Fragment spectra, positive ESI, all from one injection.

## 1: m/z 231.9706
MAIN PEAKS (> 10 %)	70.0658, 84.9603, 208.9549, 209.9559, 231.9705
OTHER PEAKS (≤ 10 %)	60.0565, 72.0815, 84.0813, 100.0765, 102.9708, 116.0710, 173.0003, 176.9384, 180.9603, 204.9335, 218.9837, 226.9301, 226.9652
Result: Likely inorganic or metal-containing ion. RT = 17 s

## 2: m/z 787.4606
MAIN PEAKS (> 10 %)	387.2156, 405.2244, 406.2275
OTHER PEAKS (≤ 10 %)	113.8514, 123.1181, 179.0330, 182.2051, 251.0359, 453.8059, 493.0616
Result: C40H63N6O10+; most likely C20H31N3O5 as [2M+H]+. No structure assigned. Another ion of the same compound would help confirm this. RT = 144 s.
Fragment ions: 123.1181 = C9H15+; 387.2156 = C19H27N6O3+

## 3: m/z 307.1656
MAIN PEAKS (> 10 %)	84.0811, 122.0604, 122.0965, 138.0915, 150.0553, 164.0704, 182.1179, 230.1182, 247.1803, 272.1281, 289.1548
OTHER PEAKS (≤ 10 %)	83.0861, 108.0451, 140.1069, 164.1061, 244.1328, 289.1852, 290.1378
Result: Tentative composition C16H23N2O4+. The call may need more than this one scan. RT = 147 s.
Fragment ions: 83.0861 = C6H11+; 84.0811 = C5H10N+; 108.0451 = C6H6NO+; 122.0604 = C7H8NO+; 122.0965 = C8H12N+; 138.0915 = C8H12NO+; 140.1069 = C8H14NO+; 150.0553 = C8H8NO2+; 164.0704 = C9H10NO2+; 182.1179 = C10H16NO2+; 230.1182 = C14H16NO2+ (loss of C2H7NO2); 244.1328 = C15H18NO2+ (loss of CH5NO2); 272.1281 = C16H18NO3+ (loss of H2O + NH3); 289.1548 = C16H21N2O3+ (loss of H2O)

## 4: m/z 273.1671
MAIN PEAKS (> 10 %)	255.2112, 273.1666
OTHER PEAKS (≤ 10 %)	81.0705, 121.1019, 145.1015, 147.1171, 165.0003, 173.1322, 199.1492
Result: Fragments with one fitting formula: 147.1171 C11H15+, 145.1015 C11H13+, 121.1019 C9H13+, 81.0705 C6H9+. Formula: undetermined. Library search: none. RT = 177 s

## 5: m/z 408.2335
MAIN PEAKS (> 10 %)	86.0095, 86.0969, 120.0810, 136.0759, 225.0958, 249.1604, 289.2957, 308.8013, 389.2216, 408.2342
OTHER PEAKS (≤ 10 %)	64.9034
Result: Fragments with one fitting formula: 136.0759 C8H10NO+, 120.0810 C8H10N+, 86.0969 C5H12N+. Formula: undetermined. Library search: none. RT = 180 s

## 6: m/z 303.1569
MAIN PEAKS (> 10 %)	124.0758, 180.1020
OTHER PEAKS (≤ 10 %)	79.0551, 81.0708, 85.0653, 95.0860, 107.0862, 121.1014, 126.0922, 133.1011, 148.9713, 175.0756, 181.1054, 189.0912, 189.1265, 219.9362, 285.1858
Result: Fragments with one fitting formula: 124.0758 C7H10NO+. Formula: undetermined. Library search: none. RT = 245 s

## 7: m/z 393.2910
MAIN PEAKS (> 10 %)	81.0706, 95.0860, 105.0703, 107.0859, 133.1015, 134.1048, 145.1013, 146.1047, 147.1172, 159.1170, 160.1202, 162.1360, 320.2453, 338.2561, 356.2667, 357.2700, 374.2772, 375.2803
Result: Fragments with one fitting formula: 159.1170 C12H15+, 147.1172 C11H15+, 145.1013 C11H13+, 133.1015 C10H13+, 107.0859 C8H11+, 105.0703 C8H9+, 95.0860 C7H11+, 81.0706 C6H9+. Formula: undetermined. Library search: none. RT = 283 s

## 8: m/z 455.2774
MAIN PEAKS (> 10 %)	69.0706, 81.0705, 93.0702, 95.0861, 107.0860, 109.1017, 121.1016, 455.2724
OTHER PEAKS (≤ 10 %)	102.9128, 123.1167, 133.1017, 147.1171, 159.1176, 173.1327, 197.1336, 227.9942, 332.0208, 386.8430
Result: Fragments with one fitting formula: 173.1327 C13H17+, 159.1176 C12H15+, 147.1171 C11H15+, 133.1017 C10H13+, 123.1167 C9H15+, 121.1016 C9H13+, 109.1017 C8H13+, 107.0860 C8H11+, 95.0861 C7H11+, 93.0702 C7H9+, 81.0705 C6H9+, 69.0706 C5H9+. Ranked ion formulas (unconfirmed): C21H44O8P+ (75% of fragment height). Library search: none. RT = 285 s

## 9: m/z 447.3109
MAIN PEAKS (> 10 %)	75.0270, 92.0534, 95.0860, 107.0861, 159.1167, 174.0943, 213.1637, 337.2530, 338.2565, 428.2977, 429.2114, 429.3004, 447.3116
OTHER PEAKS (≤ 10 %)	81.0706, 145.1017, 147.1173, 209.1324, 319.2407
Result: Tentative composition C27H43O5+. Much of the strong signal is not assigned to this ion. RT = 309 s

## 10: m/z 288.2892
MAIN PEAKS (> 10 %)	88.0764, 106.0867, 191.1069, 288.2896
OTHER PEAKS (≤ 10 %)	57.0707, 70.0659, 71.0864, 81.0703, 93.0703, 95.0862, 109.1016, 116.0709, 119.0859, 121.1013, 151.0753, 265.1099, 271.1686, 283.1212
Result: Tentative composition C17H38NO2+. RT = 313 s.
Chance of each structure for C17H34O2 [M+NH4]+: FA 17:0, CCCCCCCCCCCCCCCCC(=O)O (0.30); Methyl hexadecanoate, CCCCCCCCCCCCCCCC(=O)OC (0.14); something else (0.56)
Fragment ions: 57.0707 = C4H9+; 70.0659 = C4H8N+; 71.0864 = C5H11+; 81.0703 = C6H9+; 88.0764 = C4H10NO+; 93.0703 = C7H9+; 95.0862 = C7H11+; 106.0867 = C4H12NO2+; 109.1016 = C8H13+; 121.1013 = C9H13+; 288.2896 = C17H38NO2+ precursor

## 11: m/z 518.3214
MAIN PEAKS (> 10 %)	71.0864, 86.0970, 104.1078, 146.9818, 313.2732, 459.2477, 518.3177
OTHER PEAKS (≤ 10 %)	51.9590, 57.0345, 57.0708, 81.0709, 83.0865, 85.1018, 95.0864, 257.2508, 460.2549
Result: Probably LPC 16:0, C24H50NO7P, as [M+Na]+. RT = 368 s.
Fragment ions: 57.0708 = C4H9+; 71.0864 = C5H11+; 81.0709 = C6H9+; 85.1018 = C6H13+; 86.0970 = C5H12N+; 95.0864 = C7H11+; 104.1078 = C5H14NO+; 146.9818 = C2H5NaO4P+; 459.2477 = C21H41NaO7P+ (loss of C3H9N); 518.3177 = C24H50NNaO7P+ precursor

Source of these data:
Sample origin: Rattus norvegicus
MS platform: Q Exactive
Time: time point 4
Treatment: control diet
Extract: methanol-water methanol-water (1:1)
Sleep: sleep deprivation
Method: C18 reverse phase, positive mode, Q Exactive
Material: feces
Strain: Sprague Dawley
Latitude and longitude as deposited: 42.06 N, 87.67 W
Study: ONR Primary - Stool and Plasma
Tags: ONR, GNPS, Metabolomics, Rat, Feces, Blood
